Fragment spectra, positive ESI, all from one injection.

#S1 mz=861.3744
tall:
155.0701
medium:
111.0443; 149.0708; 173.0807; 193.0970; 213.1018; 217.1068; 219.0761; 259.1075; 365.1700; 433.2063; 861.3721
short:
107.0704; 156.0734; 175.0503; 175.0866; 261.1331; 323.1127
Small ions: 107.0704 C4H11O3+. Eluted at 4.7 min.

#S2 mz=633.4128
tall:
89.0602; 103.0757 [C5H11O2+]; 133.0859
medium:
87.0446 [C4H7O2+]; 111.0445 [C6H7O2+]; 147.1016 [C7H15O3+]; 149.0708; 155.0702; 173.0814; 177.1147; 200.2373; 219.0764; 233.0924 [C10H18O4P+]
short:
107.0719 [C4H11O3+]; 193.0995 [C8H18O3P+]; 201.2438; 217.1104; 225.0462
Ion formula probably C33H62O9P+. The call may need more than this one scan. (p = 0.53). Eluted at 4.7 min.

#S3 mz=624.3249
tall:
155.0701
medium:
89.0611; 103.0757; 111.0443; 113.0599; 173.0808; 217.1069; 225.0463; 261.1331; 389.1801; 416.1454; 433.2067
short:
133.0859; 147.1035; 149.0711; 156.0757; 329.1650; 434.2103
Small ions: 89.0611 C4H9O2+. Eluted at 4.7 min.

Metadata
Organism: Homo sapiens
MS platform: Q Exactive
Study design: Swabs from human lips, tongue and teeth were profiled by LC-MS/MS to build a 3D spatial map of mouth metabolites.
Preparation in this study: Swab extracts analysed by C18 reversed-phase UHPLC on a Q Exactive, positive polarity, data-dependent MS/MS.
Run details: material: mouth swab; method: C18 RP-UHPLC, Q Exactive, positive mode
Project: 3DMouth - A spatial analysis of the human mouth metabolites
Tags: Human, Swab, Mouth, Teeth
